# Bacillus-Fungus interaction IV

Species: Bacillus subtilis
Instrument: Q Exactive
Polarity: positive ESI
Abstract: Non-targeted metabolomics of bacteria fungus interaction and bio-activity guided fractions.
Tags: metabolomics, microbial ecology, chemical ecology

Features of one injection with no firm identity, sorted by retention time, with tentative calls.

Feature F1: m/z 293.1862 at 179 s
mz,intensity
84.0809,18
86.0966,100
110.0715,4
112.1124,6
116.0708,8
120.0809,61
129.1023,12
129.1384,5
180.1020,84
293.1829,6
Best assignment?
[M+H]+ of C16H24N2O3; a weak lead is COC(=O)C(Cc1ccccc1)NC(=O)C(N)CC(C)C or something close to it.
Chance of each structure for C16H24N2O3 [M+H]+: COC(=O)C(Cc1ccccc1)NC(=O)C(N)CC(C)C (0.69); not listed (0.31)
Peak formulas, by exact mass: 84.0809 C5H10N+; 86.0966 C5H12N+; 112.1124 C7H14N+; 116.0708 C5H10NO2+; 120.0809 C8H10N+; 129.1023 C6H13N2O+; 129.1384 C7H17N2+; 180.1020 C10H14NO2+; 293.1829 precursor

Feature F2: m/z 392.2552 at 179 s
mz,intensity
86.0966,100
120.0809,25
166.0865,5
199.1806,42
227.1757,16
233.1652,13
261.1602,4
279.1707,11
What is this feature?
[M+H]+ of C21H33N3O4; a weak lead is Leu-Ile-Phe, CCC(C)C(NC(=O)C(N)CC(C)C)C(=O)NC(Cc1ccccc1)C(=O)O or something close to it. Likely class: Polypeptides.
Chance of each structure for C21H33N3O4 [M+H]+: Leu-Leu-Phe, CC(C)CC(N)C(=O)NC(CC(C)C)C(=O)NC(Cc1ccccc1)C(=O)O (0.14); Ile-Leu-Phe, CCC(C)C(N)C(=O)NC(CC(C)C)C(=O)NC(Cc1ccccc1)C(=O)O (0.05); Ile-Ile-Phe, CCC(C)C(N)C(=O)NC(C(=O)NC(Cc1ccccc1)C(=O)O)C(C)CC (0.04); Leu-Ile-Phe, CCC(C)C(NC(=O)C(N)CC(C)C)C(=O)NC(Cc1ccccc1)C(=O)O (0.03); not listed (0.74)
Peak formulas, by exact mass: 86.0966 C5H12N+; 120.0809 C8H10N+; 166.0865 C9H12NO2+; 199.1806 C11H23N2O+; 227.1757 C12H23N2O2+; 233.1652 C14H21N2O+; 261.1602 C15H21N2O2+; 279.1707 C15H23N2O3+

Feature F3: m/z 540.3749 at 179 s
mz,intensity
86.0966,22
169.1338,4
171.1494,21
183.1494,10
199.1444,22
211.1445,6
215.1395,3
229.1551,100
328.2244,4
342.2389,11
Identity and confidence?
Likely formula C27H49N5O6 ([M+H]+, ion C27H50N5O6+).
Peak formulas, by exact mass: 86.0966 C5H12N+; 171.1494 C9H19N2O+; 183.1494 C10H19N2O+; 199.1444 C10H19N2O2+; 211.1445 C11H19N2O2+; 229.1551 C11H21N2O3+; 342.2389 C17H32N3O4+

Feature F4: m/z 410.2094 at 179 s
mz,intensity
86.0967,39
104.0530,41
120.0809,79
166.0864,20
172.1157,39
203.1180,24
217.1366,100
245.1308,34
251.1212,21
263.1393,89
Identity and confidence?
[M+H]+ of C20H31N3O4S; a weak lead is Phe-Leu-Met, CSCCC(NC(=O)C(CC(C)C)NC(=O)C(N)Cc1ccccc1)C(=O)O or something close to it. Likely class: Polypeptides.
Peak formulas, by exact mass: 86.0967 C5H12N+; 104.0530 C4H10NS+; 120.0809 C8H10N+; 166.0864 C9H12NO2+; 172.1157 C9H18NS+; 203.1180 C12H15N2O+; 217.1366 C10H21N2OS+; 251.1212 C13H19N2OS+; 263.1393 C14H19N2O3+

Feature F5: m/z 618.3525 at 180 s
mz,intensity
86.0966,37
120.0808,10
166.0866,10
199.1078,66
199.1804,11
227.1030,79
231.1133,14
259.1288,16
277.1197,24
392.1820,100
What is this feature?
Best ion formula, uncertain: C28H50N5O10+. The selected precursor is its M+2 isotope peak.

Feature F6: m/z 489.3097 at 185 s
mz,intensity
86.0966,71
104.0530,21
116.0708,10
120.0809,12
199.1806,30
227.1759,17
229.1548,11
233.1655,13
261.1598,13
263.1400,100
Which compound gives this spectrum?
Best ion formula, uncertain: C26H41N4O5+. This scan alone may not settle the call.
Peak formulas, by exact mass: 86.0966 C5H12N+; 116.0708 C5H10NO2+; 120.0809 C8H10N+; 199.1806 C11H23N2O+; 227.1759 C12H23N2O2+; 229.1548 C11H21N2O3+; 233.1655 C14H21N2O+; 261.1598 C15H21N2O2+; 263.1400 C14H19N2O3+

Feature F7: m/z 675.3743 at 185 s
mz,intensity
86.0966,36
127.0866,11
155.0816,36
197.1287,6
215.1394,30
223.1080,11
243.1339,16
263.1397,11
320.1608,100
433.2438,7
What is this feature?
Likely formula C33H50N6O9 ([M+H]+, ion C33H51N6O9+). Likely class: Polypeptides.
Peak formulas, by exact mass: 86.0966 C5H12N+; 127.0866 C6H11N2O+; 155.0816 C7H11N2O2+; 197.1287 C10H17N2O2+; 215.1394 C10H19N2O3+; 223.1080 C11H15N2O3+; 243.1339 C11H19N2O4+; 263.1397 C14H19N2O3+; 320.1608 C16H22N3O4+

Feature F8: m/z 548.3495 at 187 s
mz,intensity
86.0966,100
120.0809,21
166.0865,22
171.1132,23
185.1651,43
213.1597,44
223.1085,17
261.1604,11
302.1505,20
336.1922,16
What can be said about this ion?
Formula candidates: C33H46N3O4+, score 0.21. By mass alone: 171.1132 C8H15N2O2+, 120.0809 C8H10N+, 86.0966 C5H12N+. Possible markers: 120.0809 (phenylalanine immonium), 86.0966 (leucine or isoleucine immonium).

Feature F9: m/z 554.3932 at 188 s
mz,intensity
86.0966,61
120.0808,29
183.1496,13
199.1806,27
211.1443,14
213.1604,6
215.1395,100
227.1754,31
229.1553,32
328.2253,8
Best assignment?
Likely formula C28H51N5O6 ([M+H]+, ion C28H52N5O6+). Likely class: Polypeptides.
Peak formulas, by exact mass: 86.0966 C5H12N+; 120.0808 C8H10N+; 183.1496 C10H19N2O+; 199.1806 C11H23N2O+; 211.1443 C11H19N2O2+; 213.1604 C11H21N2O2+; 215.1395 C10H19N2O3+; 227.1754 C12H23N2O2+; 229.1553 C11H21N2O3+

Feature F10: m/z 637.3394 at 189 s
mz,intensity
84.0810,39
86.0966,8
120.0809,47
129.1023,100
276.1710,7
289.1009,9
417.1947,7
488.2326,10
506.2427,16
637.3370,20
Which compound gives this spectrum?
Likely formula C30H48N6O7S ([M+H]+, ion C30H49N6O7S+).
Peak formulas, by exact mass: 84.0810 C5H10N+; 86.0966 C5H12N+; 120.0809 C8H10N+; 129.1023 C6H13N2O+; 276.1710 C15H22N3O2+; 488.2326 C24H34N5O4S+; 506.2427 C24H36N5O5S+; 637.3370 precursor

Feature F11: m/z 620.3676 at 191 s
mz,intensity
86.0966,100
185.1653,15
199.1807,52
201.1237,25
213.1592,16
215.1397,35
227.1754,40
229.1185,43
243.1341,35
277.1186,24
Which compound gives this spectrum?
Likely formula C31H49N5O8 ([M+H]+, ion C31H50N5O8+).
Chance of each structure for C31H49N5O8 [M+H]+: CC(C)CC(N)C(=O)NC(CC(C)C)C(=O)NC(C(=O)NC(CCC(=O)O)C(=O)NC(Cc1ccccc1)C(=O)O)C(C)C (in silico) (0.12); CC(C)CC(N)C(=O)NC(CC(C)C)C(=O)NC(CCC(=O)O)C(=O)NC(C(=O)NC(Cc1ccccc1)C(=O)O)C(C)C (in silico) (0.03); CCC(C)C(N)C(=O)NC(C(=O)NC(C(=O)NC(CCC(=O)O)C(=O)NC(Cc1ccccc1)C(=O)O)C(C)C)C(C)CC (in silico) (0.03); not listed (0.82)
Peak formulas, by exact mass: 86.0966 C5H12N+; 185.1653 C10H21N2O+; 199.1807 C11H23N2O+; 201.1237 C9H17N2O3+; 213.1592 C11H21N2O2+; 215.1397 C10H19N2O3+; 227.1754 C12H23N2O2+; 229.1185 C10H17N2O4+; 243.1341 C11H19N2O4+; 277.1186 C14H17N2O4+

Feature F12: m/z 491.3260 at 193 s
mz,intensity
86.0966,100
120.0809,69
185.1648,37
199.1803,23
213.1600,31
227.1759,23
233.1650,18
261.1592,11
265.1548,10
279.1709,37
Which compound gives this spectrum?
[M+H]+ of C26H42N4O5; a weak lead is CC(C)CC(N)C(=O)NC(CC(C)C)C(=O)NC(C(=O)NC(Cc1ccccc1)C(=O)O)C(C)C or something close to it.
Chance of each structure for C26H42N4O5 [M+H]+: CC(C)CC(N)C(=O)NC(C(=O)NC(CC(C)C)C(=O)NC(Cc1ccccc1)C(=O)O)C(C)C (in silico) (0.06); CC(C)CC(N)C(=O)NC(CC(C)C)C(=O)NC(C(=O)NC(Cc1ccccc1)C(=O)O)C(C)C (0.05); not listed (0.89)
Peak formulas, by exact mass: 86.0966 C5H12N+; 120.0809 C8H10N+; 185.1648 C10H21N2O+; 199.1803 C11H23N2O+; 213.1600 C11H21N2O2+; 227.1759 C12H23N2O2+; 233.1650 C14H21N2O+; 261.1592 C15H21N2O2+; 265.1548 C14H21N2O3+; 279.1709 C15H23N2O3+

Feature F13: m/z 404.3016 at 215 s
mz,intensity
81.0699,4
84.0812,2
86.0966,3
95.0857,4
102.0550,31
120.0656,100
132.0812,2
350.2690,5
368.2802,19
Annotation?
Likely formula C21H41NO6 ([M+H]+, ion C21H42NO6+).
Peak formulas, by exact mass: 102.0550 C4H8NO2+; 120.0656 C4H10NO3+; 350.2690 C21H36NO3+ loss of 3 H2O; 368.2802 C21H38NO4+ loss of 2 H2O

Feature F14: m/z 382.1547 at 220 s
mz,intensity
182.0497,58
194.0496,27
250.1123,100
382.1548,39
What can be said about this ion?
[M+H]+ of C16H23N5O4S, probably CSc1nc(NCC=C(C)C)c2ncn(C3OC(CO)C(O)C3O)c2n1. Likely class: Purine nucleosides.
Chance of each structure for C16H23N5O4S [M+H]+: CSc1nc(NCC=C(C)C)c2ncn(C3OC(CO)C(O)C3O)c2n1 (0.77); not listed (0.23)
Peak formulas, by exact mass: 182.0497 C6H8N5S+; 194.0496 C7H8N5S+; 250.1123 C11H16N5S+ from *n1cnc2c(NCC=C(C)C)nc(SC)nc21; 382.1548 precursor

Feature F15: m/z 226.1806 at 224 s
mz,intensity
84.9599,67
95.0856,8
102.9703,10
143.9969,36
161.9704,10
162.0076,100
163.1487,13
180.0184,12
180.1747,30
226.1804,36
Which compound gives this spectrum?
Best ion formula, uncertain: C13H24NO2+. Much of the strong signal is not assigned to this ion.
